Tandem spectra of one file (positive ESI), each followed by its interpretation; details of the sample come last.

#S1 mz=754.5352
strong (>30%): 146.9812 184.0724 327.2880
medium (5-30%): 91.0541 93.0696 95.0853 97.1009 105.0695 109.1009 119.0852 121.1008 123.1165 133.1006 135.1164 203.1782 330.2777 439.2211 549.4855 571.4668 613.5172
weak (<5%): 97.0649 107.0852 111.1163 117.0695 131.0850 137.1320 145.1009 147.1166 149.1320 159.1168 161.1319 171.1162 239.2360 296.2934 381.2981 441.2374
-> The ion is C42H77NO8P+. Likely class: Glycerophospholipids. Retention time: 52.3 min.
Fragment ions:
- m/z 613.5172 C40H69O4+ (C2H8NO4P lost)
- m/z 549.4855 C35H65O4+
- m/z 439.2211 C23H36O6P+
- m/z 330.2777 C22H36NO+
- m/z 327.2880 C20H39O3+
- m/z 203.1782 C15H23+
- m/z 184.0724 C5H15NO4P+
- m/z 135.1164 C10H15+
- m/z 133.1006 C10H13+
- m/z 131.0850 C10H11+
- m/z 123.1165 C9H15+
- m/z 121.1008 C9H13+
- m/z 119.0852 C9H11+
- m/z 117.0695 C9H9+
- m/z 109.1009 C8H13+
- m/z 107.0852 C8H11+
- m/z 105.0695 C8H9+
- m/z 97.1009 C7H13+
- m/z 95.0853 C7H11+
- m/z 93.0696 C7H9+
- m/z 91.0541 C7H7+

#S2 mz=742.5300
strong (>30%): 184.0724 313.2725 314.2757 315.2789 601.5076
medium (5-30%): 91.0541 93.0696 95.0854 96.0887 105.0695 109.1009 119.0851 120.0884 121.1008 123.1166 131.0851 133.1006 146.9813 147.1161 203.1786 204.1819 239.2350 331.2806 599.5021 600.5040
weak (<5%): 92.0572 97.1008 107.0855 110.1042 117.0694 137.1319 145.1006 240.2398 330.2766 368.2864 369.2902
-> Tentative composition C39H78NNaO8P+. This spectrum alone may not be enough to confirm it. Retention time: 50.0 min.
Fragment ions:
- m/z 313.2725 C19H37O3+
- m/z 203.1786 C15H23+
- m/z 147.1161 C11H15+
- m/z 146.9813 C2H5NaO4P+
- m/z 133.1006 C10H13+
- m/z 131.0851 C10H11+
- m/z 123.1166 C9H15+
- m/z 121.1008 C9H13+
- m/z 119.0851 C9H11+
- m/z 117.0694 C9H9+
- m/z 109.1009 C8H13+
- m/z 105.0695 C8H9+
- m/z 95.0854 C7H11+
- m/z 93.0696 C7H9+
- m/z 91.0541 C7H7+

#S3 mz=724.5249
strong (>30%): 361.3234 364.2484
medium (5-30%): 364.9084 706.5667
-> Probably PE 36:3, C41H76NO8P, as [M+H-H2O]+. Retention time: 52.2 min.
Fragment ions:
- m/z 364.2484 C21H34NO4+

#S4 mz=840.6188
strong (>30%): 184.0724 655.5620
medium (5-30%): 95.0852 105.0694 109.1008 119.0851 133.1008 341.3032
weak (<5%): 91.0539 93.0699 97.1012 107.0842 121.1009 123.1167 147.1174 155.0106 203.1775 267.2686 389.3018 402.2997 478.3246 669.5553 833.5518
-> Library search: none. Formula: undetermined. By mass alone: 133.1008 C10H13+, 119.0851 C9H11+, 109.1008 C8H13+, 105.0694 C8H9+, 95.0852 C7H11+. Retention time: 50.3 min.

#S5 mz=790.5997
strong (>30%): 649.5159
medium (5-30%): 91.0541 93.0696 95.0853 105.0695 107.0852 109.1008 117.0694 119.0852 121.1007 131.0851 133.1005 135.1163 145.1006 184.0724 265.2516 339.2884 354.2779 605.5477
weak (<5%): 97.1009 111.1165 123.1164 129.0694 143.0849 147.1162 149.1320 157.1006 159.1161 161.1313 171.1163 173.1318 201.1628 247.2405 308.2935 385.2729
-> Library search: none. Formula: undetermined. By mass alone: 145.1006 C11H13+, 135.1163 C10H15+, 133.1005 C10H13+, 131.0851 C10H11+, 121.1007 C9H13+, 119.0852 C9H11+, 117.0694 C9H9+, 109.1008 C8H13+, 107.0852 C8H11+, 105.0695 C8H9+, 95.0853 C7H11+, 93.0696 C7H9+, 91.0541 C7H7+. Retention time: 50.0 min.

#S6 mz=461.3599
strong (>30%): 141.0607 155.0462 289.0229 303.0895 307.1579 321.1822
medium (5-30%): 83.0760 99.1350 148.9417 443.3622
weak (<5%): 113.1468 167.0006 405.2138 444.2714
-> The ion is C29H49O4+. A better scan would help confirm this. Some main peaks are unassigned, so the spectrum may be mixed. Retention time: 50.7 min.

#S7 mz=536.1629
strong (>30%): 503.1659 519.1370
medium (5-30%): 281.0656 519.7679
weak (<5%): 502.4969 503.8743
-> Likely siloxane background ion. A better scan would help confirm this. Retention time: 51.9 min.

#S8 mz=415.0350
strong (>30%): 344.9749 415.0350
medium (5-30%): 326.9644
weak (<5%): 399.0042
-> Likely inorganic or metal-containing ion. A better scan would help confirm this. Retention time: 52.0 min.

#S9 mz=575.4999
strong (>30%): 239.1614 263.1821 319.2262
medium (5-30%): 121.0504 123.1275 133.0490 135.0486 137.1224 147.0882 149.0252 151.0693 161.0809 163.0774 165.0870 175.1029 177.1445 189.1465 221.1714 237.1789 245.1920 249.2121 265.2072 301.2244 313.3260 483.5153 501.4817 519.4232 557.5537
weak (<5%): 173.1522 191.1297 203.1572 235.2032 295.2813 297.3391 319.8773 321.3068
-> Tentative composition C37H67O4+. A better scan would help confirm this. Retention time: 50.6 min.

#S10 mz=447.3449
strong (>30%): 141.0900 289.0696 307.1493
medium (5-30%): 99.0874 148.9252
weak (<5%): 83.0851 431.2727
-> Tentative composition C28H47O4+. Some main peaks are unassigned, so the spectrum may be mixed. Retention time: 52.0 min.

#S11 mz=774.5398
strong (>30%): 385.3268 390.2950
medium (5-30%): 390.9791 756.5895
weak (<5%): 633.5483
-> Tentative composition C45H77NO7P+. A better scan would help confirm this. Retention time: 51.9 min.

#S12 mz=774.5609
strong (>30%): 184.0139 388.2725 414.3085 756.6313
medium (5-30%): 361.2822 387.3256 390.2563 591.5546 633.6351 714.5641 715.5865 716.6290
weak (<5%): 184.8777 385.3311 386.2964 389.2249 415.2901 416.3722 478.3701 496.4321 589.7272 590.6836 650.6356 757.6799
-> Tentative composition C42H81NO9P+. A better scan would help confirm this. Retention time: 50.9 min.

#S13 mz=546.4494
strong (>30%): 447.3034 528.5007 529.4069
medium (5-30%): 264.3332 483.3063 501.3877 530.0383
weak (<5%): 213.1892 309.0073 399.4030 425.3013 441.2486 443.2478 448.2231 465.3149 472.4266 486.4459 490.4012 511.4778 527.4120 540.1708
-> The ion is C34H60NO4+. A better scan would help confirm this. Some main peaks are unassigned, so the spectrum may be mixed. Retention time: 51.9 min.

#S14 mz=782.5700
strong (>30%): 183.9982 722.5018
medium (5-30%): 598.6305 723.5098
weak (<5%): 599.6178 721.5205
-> Tentative composition C44H81NO8P+. A better scan would help confirm this. Some main peaks are unassigned, so the spectrum may be mixed. Retention time: 51.1 min.

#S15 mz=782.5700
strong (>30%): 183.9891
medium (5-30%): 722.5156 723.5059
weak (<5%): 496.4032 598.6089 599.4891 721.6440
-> Tentative composition C44H81NO8P+. A better scan would help confirm this. Retention time: 52.2 min.

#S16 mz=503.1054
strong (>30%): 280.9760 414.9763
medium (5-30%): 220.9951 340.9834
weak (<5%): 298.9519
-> Likely siloxane background ion. A better scan would help confirm this. Retention time: 52.0 min.

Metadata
Source: Mus musculus
Acquired on: LTQ Orbitrap Velos
Run details: method: lipidomics LC-MS/MS positive mode, LTQ Orbitrap Velos; material: lung; time: 2 days
Title: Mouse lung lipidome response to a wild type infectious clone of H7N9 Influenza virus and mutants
